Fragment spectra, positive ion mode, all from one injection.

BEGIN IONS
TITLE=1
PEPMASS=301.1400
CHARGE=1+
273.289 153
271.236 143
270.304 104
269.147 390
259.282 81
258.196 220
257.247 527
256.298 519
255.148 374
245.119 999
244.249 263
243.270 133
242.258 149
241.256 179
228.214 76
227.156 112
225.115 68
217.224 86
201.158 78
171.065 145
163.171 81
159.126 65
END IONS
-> The ion is C16H22NaO4+. Another ion of the same compound would help confirm this. Much of the strong signal is not assigned to this ion. Retention time: 12.0 min.

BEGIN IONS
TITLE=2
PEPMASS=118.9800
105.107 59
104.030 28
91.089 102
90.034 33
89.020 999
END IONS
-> Likely inorganic or metal-containing ion. This scan alone may not settle the call. Retention time: 12.1 min.

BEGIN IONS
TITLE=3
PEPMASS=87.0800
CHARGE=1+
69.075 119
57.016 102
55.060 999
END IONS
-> Ion C5H11O+, likely [M+H]+ of C5H10O; structure open. Much of the strong signal is not assigned to this ion. Retention time: 12.0 min.

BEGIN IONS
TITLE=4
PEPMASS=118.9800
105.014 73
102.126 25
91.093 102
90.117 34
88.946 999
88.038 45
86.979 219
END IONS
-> Likely inorganic or metal-containing ion. This scan alone may not settle the call. Retention time: 12.0 min.

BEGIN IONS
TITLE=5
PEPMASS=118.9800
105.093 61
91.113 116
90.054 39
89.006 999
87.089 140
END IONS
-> Likely inorganic or metal-containing ion. This scan alone may not settle the call. Retention time: 12.6 min.

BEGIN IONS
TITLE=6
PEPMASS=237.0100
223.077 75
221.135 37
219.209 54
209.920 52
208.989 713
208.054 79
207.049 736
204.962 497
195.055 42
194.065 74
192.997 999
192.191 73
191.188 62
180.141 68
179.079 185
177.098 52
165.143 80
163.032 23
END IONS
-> Likely inorganic or metal-containing ion. This scan alone may not settle the call. Retention time: 12.1 min.

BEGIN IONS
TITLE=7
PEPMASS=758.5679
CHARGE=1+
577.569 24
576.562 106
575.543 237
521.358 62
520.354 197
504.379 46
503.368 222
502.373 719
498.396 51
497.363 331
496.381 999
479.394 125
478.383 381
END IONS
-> Best ion formula, uncertain: C42H81NO8P+. This scan alone may not settle the call. Retention time: 13.1 min.

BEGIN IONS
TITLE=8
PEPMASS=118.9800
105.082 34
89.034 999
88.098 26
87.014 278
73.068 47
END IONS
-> Likely inorganic or metal-containing ion. This scan alone may not settle the call. Retention time: 12.1 min.

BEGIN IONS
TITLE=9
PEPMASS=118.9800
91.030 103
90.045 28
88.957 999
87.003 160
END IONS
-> Likely inorganic or metal-containing ion. This scan alone may not settle the call. Retention time: 13.1 min.

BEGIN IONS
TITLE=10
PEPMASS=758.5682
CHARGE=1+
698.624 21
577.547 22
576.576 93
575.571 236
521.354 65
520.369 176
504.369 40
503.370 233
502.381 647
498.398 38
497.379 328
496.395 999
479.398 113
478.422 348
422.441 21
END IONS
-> Best ion formula, uncertain: C42H81NO8P+. This scan alone may not settle the call. Retention time: 13.0 min.
Peaks:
  m/z 496.395 C29H55NO3P+

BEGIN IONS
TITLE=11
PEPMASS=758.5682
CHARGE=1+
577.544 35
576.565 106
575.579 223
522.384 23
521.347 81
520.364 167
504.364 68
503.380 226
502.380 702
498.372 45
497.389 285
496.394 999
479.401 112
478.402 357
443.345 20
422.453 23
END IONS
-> Best ion formula, uncertain: C42H81NO8P+. This scan alone may not settle the call. Retention time: 13.1 min.
Peaks:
  m/z 478.402 C26H57NO4P+
  m/z 496.394 C29H55NO3P+
  m/z 498.372 C28H53NO4P+
  m/z 575.579 C39H75O2+ (C3H6NO6P lost)

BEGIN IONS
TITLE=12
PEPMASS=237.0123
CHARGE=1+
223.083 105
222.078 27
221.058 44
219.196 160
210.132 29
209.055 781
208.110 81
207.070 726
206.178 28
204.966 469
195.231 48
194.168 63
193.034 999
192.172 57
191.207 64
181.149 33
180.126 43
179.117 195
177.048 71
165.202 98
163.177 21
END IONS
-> Likely inorganic or metal-containing ion. This scan alone may not settle the call. Retention time: 12.0 min.

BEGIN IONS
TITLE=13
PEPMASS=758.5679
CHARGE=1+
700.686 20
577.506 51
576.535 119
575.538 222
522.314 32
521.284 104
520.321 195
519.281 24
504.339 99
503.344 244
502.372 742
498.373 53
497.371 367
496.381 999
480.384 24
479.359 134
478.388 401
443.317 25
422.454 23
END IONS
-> Best ion formula, uncertain: C42H81NO8P+. This scan alone may not settle the call. Retention time: 13.1 min.

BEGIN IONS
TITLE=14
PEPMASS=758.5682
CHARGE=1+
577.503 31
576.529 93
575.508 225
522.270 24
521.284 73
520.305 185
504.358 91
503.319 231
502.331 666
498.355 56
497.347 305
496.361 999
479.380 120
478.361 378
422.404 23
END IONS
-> The ion is C42H81NO8P+. This scan alone may not settle the call. Retention time: 13.1 min.

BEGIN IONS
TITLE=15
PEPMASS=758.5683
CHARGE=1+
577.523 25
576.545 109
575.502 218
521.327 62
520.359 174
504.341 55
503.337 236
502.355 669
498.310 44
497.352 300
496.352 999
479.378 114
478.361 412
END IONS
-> Best ion formula, uncertain: C42H81NO8P+. This scan alone may not settle the call. Retention time: 13.1 min.
Peaks:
  m/z 478.361 C25H53NO5P+
  m/z 502.355 C23H53NO8P+
  m/z 521.327 C26H50O8P+
  m/z 575.502 C37H67O4+ (C5H14NO4P lost)

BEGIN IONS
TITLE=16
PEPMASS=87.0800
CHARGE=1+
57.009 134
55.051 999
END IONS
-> Best ion formula, uncertain: C5H11O+. This scan alone may not settle the call. Much of the strong signal is not assigned to this ion. Retention time: 12.1 min.

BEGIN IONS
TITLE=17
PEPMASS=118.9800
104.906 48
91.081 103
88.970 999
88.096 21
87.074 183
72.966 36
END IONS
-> Likely inorganic or metal-containing ion. This scan alone may not settle the call. Retention time: 12.5 min.

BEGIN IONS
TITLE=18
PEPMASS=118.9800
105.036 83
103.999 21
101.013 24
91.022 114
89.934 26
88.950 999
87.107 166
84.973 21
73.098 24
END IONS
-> Likely inorganic or metal-containing ion. This scan alone may not settle the call. Retention time: 12.7 min.

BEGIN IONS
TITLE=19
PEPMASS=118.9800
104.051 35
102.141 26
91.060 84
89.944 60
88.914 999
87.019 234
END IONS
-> Likely inorganic or metal-containing ion. This scan alone may not settle the call. Retention time: 13.0 min.

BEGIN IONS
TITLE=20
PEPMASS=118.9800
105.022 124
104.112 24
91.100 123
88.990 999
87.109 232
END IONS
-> Likely inorganic or metal-containing ion. This scan alone may not settle the call. Retention time: 13.0 min.

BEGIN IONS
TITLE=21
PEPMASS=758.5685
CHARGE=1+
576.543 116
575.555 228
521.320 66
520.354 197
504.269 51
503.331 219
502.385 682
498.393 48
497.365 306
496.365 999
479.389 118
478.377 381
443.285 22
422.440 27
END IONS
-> Best ion formula, uncertain: C42H81NO8P+. This scan alone may not settle the call. Retention time: 13.0 min.

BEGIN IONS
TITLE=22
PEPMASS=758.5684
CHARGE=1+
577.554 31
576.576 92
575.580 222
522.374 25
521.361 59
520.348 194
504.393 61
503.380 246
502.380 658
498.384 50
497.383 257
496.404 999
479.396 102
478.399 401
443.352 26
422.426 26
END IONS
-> Best ion formula, uncertain: C42H81NO8P+. This scan alone may not settle the call. Retention time: 13.1 min.
Peaks:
  m/z 478.399 C26H57NO4P+
  m/z 521.361 C27H54O7P+
  m/z 575.580 C39H75O2+ (C3H6NO6P lost)

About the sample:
Source: Homo sapiens
MS platform: LTQ Orbitrap Velos (Thermo Scientific)
Sample metadata: material: maternal plasma
Title: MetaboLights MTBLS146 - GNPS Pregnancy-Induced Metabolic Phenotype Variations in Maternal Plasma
Tags: Homo sapiens
